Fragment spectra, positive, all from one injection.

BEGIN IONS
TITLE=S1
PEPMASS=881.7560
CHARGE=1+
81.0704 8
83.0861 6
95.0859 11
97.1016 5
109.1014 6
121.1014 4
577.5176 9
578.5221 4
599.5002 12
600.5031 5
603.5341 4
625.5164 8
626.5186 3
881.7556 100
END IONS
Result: Ion C55H102NaO6+, likely [M+Na]+ of C55H102O6; structure open. Likely class: Glycerolipids. Estimated probability 0.89. Retention 460 s.
Annotated peaks: 81.0704: C6H9+ | 83.0861: C6H11+ | 95.0859: C7H11+ | 97.1016: C7H13+ | 109.1014: C8H13+ | 599.5002: C37H68NaO4+ | 625.5164: C39H70NaO4+ | 881.7556: C55H102NaO6+ precursor

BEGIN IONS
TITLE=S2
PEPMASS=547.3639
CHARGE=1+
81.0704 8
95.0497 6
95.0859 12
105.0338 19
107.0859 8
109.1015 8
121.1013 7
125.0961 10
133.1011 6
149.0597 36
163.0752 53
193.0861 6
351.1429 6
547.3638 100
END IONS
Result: Ion C30H52NaO7+, likely [M+Na]+ of C30H52O7; structure open. Estimated probability 0.75. Retention 319 s.
Possible structures for C30H52O7 [M+Na]+ (probability): 6% CC(CO)C1CCC(C)(C2CCC(C)(C3CCC(C4(C)CCC(C5(C)CCC(C(C)(C)O)O5)O4)O3)O2)O1 | 5% CC(C)(O)C=CCC(C)(O)C1CCC(C)(C2CCC(C3(C)CCC(C(C)(O)CC=CC(C)(C)O)O3)O2)O1 | 4% CC(C)(O)C1CCC(C)(C2CCC(C)(C3CCC(C4(C)CCC(C5(C)CCC(C(C)(C)O)O5)O4)O3)O2)O1 | 85% none of these
Annotated peaks: 81.0704: C6H9+ | 95.0497: C6H7O+ | 95.0859: C7H11+ | 105.0338: C7H5O+ | 107.0859: C8H11+ | 109.1015: C8H13+ | 149.0597: C9H9O2+ | 163.0752: C10H11O2+ | 193.0861: C11H13O3+ | 351.1429: C16H24NaO7+ loss of C14H28 | 547.3638: C30H52NaO7+ precursor

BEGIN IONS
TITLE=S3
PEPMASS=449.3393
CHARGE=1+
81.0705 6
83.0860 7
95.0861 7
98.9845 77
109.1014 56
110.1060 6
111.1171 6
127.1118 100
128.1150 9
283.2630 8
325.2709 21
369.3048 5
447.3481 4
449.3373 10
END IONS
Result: Tentative composition C24H50O5P+. Estimated probability 0.54. Retention 352 s.
Annotated peaks: 81.0705: C6H9+ | 83.0860: C6H11+ | 95.0861: C7H11+ | 98.9845: H4O4P+ | 109.1014: C8H13+ | 111.1171: C8H15+ | 127.1118: C8H15O+ | 283.2630: C18H35O2+ loss of C6H15O3P | 449.3373: C24H50O5P+ precursor

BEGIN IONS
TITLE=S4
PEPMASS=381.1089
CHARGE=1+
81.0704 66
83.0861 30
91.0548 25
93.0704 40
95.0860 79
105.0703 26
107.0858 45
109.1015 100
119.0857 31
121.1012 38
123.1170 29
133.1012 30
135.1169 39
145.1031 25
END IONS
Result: Low-mass fragments fit 135.1169 C10H15+, 123.1170 C9H15+, 119.0857 C9H11+, 109.1015 C8H13+, 107.0858 C8H11+, 105.0703 C8H9+, 95.0860 C7H11+, 93.0704 C7H9+, 91.0548 C7H7+, 83.0861 C6H11+, 81.0704 C6H9+. Often a marker: 91.0548 (benzyl or tropylium); isomers are possible. Ranked ion formulas (unconfirmed): C20H17N2O6+ (score 0.08, explains 96%). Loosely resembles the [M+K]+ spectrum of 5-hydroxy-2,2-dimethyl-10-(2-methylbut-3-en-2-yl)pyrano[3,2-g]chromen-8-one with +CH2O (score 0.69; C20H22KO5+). Retention 320 s.

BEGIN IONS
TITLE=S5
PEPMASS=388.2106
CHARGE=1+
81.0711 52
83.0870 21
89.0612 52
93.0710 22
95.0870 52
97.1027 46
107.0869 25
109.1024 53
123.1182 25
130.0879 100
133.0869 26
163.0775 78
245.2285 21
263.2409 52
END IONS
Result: Tentative composition C22H30NO5+. This scan alone may not settle the call. Retention 361 s.

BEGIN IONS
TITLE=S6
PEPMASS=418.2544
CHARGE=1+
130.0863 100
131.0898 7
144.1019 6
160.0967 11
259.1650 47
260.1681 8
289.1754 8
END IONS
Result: Ranked ion formulas (unconfirmed): C21H41NO3PS+ (score 0.46, explains 97%); C19H36N3O7+ (score 0.35, explains 77%). Retention 317 s.

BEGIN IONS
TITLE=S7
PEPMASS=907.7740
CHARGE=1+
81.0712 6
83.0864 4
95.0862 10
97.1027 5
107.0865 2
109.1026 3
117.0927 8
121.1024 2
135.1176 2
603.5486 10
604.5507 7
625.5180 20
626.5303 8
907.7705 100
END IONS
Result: Tentative composition C57H104NaO6+. Likely class: Glycerolipids. Estimated probability 0.56. Retention 424 s.
Annotated peaks: 83.0864: C6H11+ | 95.0862: C7H11+ | 107.0865: C8H11+ | 135.1176: C10H15+ | 603.5486: C41H72NaO+ | 626.5303: C41H70O4+• | 907.7705: C57H104NaO6+ precursor

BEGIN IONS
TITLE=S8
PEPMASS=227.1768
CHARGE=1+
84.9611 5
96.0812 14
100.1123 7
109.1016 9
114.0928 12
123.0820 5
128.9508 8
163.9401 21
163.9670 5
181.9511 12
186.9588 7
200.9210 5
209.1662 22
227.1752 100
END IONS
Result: The ion at 114.0928 would be the monomer if this is a proton-bound dimer. Losses from the precursor: H2O to 209.1662. Low-mass fragments fit 109.1016 C8H13+, 100.1123 C6H14N+, 96.0812 C6H10N+. Retention 484 s.

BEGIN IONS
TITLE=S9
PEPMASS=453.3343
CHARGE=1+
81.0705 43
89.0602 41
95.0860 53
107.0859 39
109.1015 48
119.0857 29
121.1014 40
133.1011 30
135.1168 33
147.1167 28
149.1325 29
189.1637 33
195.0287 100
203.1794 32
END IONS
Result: Ion formula C30H45O3+; adduct and structure open. Likely class: Prenol lipids. Estimated probability 1.00. Retention 336 s.
Annotated peaks: 81.0705: C6H9+ | 95.0860: C7H11+ | 107.0859: C8H11+ | 109.1015: C8H13+ | 119.0857: C9H11+ | 135.1168: C10H15+ | 147.1167: C11H15+ | 149.1325: C11H17+ | 189.1637: C14H21+ | 203.1794: C15H23+

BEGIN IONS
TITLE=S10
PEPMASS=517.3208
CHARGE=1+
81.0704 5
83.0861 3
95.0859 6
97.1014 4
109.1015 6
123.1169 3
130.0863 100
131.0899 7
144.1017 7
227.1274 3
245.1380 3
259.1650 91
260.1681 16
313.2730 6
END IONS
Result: The ion at 259.1650 would be the monomer if this is a proton-bound dimer. Low-mass fragments fit 109.1015 C8H13+, 95.0859 C7H11+, 81.0704 C6H9+. Retention 348 s.

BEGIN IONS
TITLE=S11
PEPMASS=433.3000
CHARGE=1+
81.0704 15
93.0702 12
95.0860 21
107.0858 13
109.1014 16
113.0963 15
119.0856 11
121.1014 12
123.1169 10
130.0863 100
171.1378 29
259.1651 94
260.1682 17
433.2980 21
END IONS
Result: Low-mass fragments fit 123.1169 C9H15+, 119.0856 C9H11+, 113.0963 C7H13O+, 109.1014 C8H13+, 107.0858 C8H11+, 95.0860 C7H11+, 93.0702 C7H9+, 81.0704 C6H9+. Retention 322 s.

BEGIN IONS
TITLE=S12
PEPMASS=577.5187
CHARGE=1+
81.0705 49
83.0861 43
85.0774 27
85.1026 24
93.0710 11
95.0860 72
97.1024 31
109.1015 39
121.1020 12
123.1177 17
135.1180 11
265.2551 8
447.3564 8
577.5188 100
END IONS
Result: Tentative composition C37H69O4+. Retention 379 s.
Annotated peaks: 81.0705: C6H9+ | 83.0861: C6H11+ | 93.0710: C7H9+ | 95.0860: C7H11+ | 109.1015: C8H13+ | 123.1177: C9H15+ | 135.1180: C10H15+ | 577.5188: C37H69O4+ precursor

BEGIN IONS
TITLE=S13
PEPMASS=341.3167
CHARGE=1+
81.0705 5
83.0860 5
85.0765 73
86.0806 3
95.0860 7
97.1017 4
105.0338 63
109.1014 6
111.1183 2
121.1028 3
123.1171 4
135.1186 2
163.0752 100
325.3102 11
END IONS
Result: Ion C20H41N2O2+, likely [M+H]+ of C20H40N2O2; structure open. Estimated probability 0.90. Retention 352 s.
Possible structures for C20H40N2O2 [M+H]+ (probability): 16% CCCCCCCCCCCCCCCC(=O)NCCCC(N)=O (in silico) | 84% none of these
Annotated peaks: 81.0705: C6H9+ | 83.0860: C6H11+ | 85.0765: C4H9N2+ | 95.0860: C7H11+ | 97.1017: C7H13+ | 105.0338: C7H5O+ | 109.1014: C8H13+ | 123.1171: C9H15+

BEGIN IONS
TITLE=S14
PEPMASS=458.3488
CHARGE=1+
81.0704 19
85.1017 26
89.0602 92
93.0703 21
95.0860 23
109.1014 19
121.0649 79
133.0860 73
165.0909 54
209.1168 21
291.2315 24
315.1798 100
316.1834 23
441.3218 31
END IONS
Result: [M+NH4]+ of C25H44O6; a weak lead is CCCCCCCCCc1ccc(OCCOCCOCCOCCOCCO)cc1 or something close to it. Likely class: Benzene and substituted derivatives. Estimated probability 0.51. Retention 328 s.
Possible structures for C25H44O6 [M+NH4]+ (probability): 28% CCCCCCC(C)(C)c1ccc(OCCOCCOCCOCCOCCO)cc1 | 14% CCCCCCCCCc1ccc(OCCOCCOCCOCCOCCO)cc1 | 58% none of these
Annotated peaks: 81.0704: C6H9+ | 85.1017: C6H13+ | 93.0703: C7H9+ | 95.0860: C7H11+ | 109.1014: C8H13+ | 121.0649: C8H9O+ | 165.0909: C10H13O2+ | 209.1168: C12H17O3+ | 315.1798: C16H27O6+ loss of C9H21N | 441.3218: C25H45O6+ loss of NH3

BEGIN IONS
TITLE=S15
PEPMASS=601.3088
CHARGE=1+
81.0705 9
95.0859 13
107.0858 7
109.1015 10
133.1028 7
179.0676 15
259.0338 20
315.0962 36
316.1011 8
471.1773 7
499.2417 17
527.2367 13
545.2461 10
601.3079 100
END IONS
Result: Losses from the precursor: C4H8 to 545.2461. Low-mass fragments fit 109.1015 C8H13+, 107.0858 C8H11+, 95.0859 C7H11+, 81.0705 C6H9+. Retention 344 s.

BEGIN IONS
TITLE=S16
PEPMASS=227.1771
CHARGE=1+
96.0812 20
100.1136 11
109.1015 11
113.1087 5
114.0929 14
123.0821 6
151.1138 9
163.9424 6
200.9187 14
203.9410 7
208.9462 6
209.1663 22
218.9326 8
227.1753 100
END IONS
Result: Tentative composition C12H23N2O2+. Retention 511 s.

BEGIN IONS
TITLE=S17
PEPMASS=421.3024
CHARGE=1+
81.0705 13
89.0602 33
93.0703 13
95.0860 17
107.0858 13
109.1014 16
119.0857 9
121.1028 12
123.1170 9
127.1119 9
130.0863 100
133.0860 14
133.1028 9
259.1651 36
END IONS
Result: Low-mass fragments fit 127.1119 C8H15O+, 123.1170 C9H15+, 119.0857 C9H11+, 109.1014 C8H13+, 107.0858 C8H11+, 95.0860 C7H11+, 93.0703 C7H9+, 89.0602 C4H9O2+, 81.0705 C6H9+. Often a marker: 89.0602 (polyethylene glycol unit); isomers are possible. Retention 313 s.

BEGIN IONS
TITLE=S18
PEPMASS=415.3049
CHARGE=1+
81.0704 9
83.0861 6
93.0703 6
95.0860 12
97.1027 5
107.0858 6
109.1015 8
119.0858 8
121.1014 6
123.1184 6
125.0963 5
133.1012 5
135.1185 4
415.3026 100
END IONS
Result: Ion C21H44NaO6+, likely [M+Na]+ of C21H44O6; structure open. Another ion of the same compound would help confirm this. Estimated probability 0.76. Retention 325 s.
Annotated peaks: 81.0704: C6H9+ | 83.0861: C6H11+ | 93.0703: C7H9+ | 95.0860: C7H11+ | 107.0858: C8H11+ | 109.1015: C8H13+ | 119.0858: C9H11+ | 415.3026: C21H44NaO6+ precursor

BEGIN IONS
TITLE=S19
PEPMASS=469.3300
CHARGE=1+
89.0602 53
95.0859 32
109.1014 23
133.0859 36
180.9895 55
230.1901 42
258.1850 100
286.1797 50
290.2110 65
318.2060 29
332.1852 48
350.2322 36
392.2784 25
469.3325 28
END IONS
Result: Low-mass fragments fit 109.1014 C8H13+, 95.0859 C7H11+, 89.0602 C4H9O2+. Often a marker: 89.0602 (polyethylene glycol unit); isomers are possible. Retention 330 s.

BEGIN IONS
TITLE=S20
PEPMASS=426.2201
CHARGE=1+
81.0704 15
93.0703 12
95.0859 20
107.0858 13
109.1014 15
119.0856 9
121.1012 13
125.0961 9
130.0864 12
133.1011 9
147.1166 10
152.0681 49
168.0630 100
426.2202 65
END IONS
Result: Low-mass fragments fit 147.1166 C11H15+, 130.0864 C6H12NO2+, 119.0856 C9H11+, 109.1014 C8H13+, 107.0858 C8H11+, 95.0859 C7H11+, 93.0703 C7H9+, 81.0704 C6H9+. Retention 318 s.

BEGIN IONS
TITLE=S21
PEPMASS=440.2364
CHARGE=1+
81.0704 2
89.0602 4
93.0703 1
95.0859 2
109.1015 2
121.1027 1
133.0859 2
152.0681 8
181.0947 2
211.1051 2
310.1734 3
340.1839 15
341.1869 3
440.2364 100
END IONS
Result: Low-mass fragments fit 109.1015 C8H13+, 95.0859 C7H11+, 93.0703 C7H9+, 89.0602 C4H9O2+, 81.0704 C6H9+. Often a marker: 89.0602 (polyethylene glycol unit); isomers are possible. Retention 317 s.

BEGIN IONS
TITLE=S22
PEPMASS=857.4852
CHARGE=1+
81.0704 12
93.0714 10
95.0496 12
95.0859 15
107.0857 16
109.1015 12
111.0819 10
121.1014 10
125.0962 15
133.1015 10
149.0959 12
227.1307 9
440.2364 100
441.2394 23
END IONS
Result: Low-mass fragments fit 109.1015 C8H13+, 107.0857 C8H11+, 95.0859 C7H11+, 95.0496 C6H7O+, 81.0704 C6H9+. Retention 318 s.

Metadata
Listed for the study as a whole: Homo sapiens, environmental samples
Acquired on: Orbitrap (Q-Exactive)
Study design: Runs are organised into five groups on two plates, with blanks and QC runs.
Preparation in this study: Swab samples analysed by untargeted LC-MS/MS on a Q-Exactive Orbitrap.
Material: swab
Repository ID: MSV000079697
